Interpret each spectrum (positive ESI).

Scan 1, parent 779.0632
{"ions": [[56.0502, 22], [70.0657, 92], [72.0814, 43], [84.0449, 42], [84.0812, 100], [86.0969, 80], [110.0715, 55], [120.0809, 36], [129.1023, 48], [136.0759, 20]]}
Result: Fragments with one fitting formula: 120.0809 C8H10N+, 86.0969 C5H12N+, 84.0812 C5H10N+, 84.0449 C4H6NO+, 72.0814 C4H10N+, 70.0657 C4H8N+, 56.0502 C3H6N+. No confident formula. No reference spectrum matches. RT = 362 s

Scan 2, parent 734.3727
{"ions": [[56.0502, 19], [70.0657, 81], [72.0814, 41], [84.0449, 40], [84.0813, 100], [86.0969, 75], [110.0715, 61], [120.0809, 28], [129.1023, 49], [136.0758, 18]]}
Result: Fragments with one fitting formula: 120.0809 C8H10N+, 86.0969 C5H12N+, 84.0813 C5H10N+, 84.0449 C4H6NO+, 72.0814 C4H10N+, 70.0657 C4H8N+, 56.0502 C3H6N+. No confident formula. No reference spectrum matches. RT = 366 s

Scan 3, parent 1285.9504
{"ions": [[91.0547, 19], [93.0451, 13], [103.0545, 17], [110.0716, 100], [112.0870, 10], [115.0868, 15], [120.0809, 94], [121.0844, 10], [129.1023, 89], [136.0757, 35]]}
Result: Fragments with one fitting formula: 120.0809 C8H10N+, 115.0868 C5H11N2O+, 112.0870 C5H10N3+, 103.0545 C8H7+, 93.0451 C5H5N2+, 91.0547 C7H7+. No confident formula. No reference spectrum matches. RT = 366 s

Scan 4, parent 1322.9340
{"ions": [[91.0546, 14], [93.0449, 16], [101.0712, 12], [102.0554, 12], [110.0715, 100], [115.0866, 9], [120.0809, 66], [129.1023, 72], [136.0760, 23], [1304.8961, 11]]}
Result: Fragments with one fitting formula: 120.0809 C8H10N+, 115.0866 C5H11N2O+, 102.0554 C4H8NO2+, 101.0712 C4H9N2O+, 93.0449 C5H5N2+, 91.0546 C7H7+. No confident formula. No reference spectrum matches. RT = 367 s

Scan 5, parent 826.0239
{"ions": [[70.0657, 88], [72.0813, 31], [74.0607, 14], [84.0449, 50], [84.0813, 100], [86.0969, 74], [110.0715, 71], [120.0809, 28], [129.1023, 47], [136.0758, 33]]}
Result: Fragments with one fitting formula: 120.0809 C8H10N+, 110.0715 C5H8N3+, 86.0969 C5H12N+, 84.0813 C5H10N+, 84.0449 C4H6NO+, 74.0607 C3H8NO+, 72.0813 C4H10N+, 70.0657 C4H8N+. No confident formula. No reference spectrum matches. RT = 367 s

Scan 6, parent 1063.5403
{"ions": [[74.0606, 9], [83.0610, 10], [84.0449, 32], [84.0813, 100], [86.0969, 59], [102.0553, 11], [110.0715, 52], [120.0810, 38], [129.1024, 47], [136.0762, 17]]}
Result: Fragments with one fitting formula: 136.0762 C8H10NO+, 120.0810 C8H10N+, 102.0553 C4H8NO2+, 86.0969 C5H12N+, 84.0813 C5H10N+, 84.0449 C4H6NO+, 83.0610 C4H7N2+, 74.0606 C3H8NO+. No confident formula. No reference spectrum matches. RT = 368 s

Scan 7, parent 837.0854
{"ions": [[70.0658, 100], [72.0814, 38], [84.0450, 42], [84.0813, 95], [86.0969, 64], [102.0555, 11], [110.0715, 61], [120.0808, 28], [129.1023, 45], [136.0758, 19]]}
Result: Fragments with one fitting formula: 120.0808 C8H10N+, 110.0715 C5H8N3+, 102.0555 C4H8NO2+, 86.0969 C5H12N+, 84.0813 C5H10N+, 84.0450 C4H6NO+, 72.0814 C4H10N+, 70.0658 C4H8N+. No confident formula. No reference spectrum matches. RT = 369 s

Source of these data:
Species: Golden Syrian hamster
Acquired on: Q Exactive Plus
Health: infected with Leishmania donovani
Method: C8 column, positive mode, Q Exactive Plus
Material: spleen
Treatment: no antibiotics
Dataset: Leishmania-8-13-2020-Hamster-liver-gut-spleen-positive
